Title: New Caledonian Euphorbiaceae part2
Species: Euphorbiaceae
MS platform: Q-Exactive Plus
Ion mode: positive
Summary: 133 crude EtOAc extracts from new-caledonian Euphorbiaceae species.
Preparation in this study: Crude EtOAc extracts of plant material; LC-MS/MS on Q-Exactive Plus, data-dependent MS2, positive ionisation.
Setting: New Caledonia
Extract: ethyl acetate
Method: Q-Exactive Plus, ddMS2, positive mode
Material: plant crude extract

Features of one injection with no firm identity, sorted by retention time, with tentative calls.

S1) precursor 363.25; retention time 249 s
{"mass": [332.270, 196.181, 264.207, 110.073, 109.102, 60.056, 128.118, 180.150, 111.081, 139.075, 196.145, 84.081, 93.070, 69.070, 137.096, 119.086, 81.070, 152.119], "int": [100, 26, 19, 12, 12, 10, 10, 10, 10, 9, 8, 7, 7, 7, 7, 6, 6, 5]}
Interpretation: By mass alone: 137.096 C9H13O+, 128.118 C6H14N3+, 119.086 C9H11+, 111.081 C7H11O+, 109.102 C8H13+, 93.070 C7H9+, 84.081 C5H10N+, 81.070 C6H9+, 69.070 C5H9+.

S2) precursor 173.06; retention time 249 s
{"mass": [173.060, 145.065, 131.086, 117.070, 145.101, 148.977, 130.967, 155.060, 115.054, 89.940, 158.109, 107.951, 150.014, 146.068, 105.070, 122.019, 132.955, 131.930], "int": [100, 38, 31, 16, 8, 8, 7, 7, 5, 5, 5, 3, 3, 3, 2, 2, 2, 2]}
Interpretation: By mass alone: 117.070 C9H9+, 115.054 C9H7+.

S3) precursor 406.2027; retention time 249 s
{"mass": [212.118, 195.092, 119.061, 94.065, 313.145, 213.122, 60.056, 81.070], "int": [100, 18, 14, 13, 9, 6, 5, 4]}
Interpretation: By mass alone: 119.061 C7H7N2+, 94.065 C6H8N+.

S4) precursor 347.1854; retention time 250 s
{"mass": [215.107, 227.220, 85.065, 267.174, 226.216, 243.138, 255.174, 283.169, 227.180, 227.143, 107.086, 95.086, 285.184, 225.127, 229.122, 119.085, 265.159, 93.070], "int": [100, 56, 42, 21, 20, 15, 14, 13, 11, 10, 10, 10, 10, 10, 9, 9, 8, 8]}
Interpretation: By mass alone: 119.085 C9H11+, 107.086 C8H11+, 95.086 C7H11+, 93.070 C7H9+, 85.065 C5H9O+.

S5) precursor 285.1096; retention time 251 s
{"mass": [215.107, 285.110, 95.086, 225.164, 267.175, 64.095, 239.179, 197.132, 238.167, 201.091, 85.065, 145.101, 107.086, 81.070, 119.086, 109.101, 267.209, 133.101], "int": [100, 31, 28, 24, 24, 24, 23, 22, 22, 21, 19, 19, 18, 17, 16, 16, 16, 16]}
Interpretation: By mass alone: 119.086 C9H11+, 109.101 C8H13+, 107.086 C8H11+, 95.086 C7H11+, 85.065 C5H9O+, 81.070 C6H9+.

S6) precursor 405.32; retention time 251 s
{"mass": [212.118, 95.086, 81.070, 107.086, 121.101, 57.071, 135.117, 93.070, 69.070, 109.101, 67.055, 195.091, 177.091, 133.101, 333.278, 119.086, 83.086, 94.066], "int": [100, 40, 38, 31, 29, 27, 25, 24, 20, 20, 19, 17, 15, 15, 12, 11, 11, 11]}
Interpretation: By mass alone: 119.086 C9H11+, 109.101 C8H13+, 107.086 C8H11+, 95.086 C7H11+, 94.066 C6H8N+, 93.070 C7H9+, 83.086 C6H11+, 81.070 C6H9+, 69.070 C5H9+, 67.055 C5H7+, 57.071 C4H9+.

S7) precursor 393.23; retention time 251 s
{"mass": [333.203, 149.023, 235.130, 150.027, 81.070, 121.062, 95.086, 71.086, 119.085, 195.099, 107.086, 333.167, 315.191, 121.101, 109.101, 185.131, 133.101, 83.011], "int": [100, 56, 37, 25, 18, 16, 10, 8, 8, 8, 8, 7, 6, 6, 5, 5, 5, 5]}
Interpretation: By mass alone: 119.085 C9H11+, 109.101 C8H13+, 107.086 C8H11+, 95.086 C7H11+, 81.070 C6H9+, 71.086 C5H11+.

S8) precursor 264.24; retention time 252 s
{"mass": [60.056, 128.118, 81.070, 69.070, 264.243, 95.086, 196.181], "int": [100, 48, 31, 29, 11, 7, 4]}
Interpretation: By mass alone: 128.118 C6H14N3+, 69.070 C5H9+.
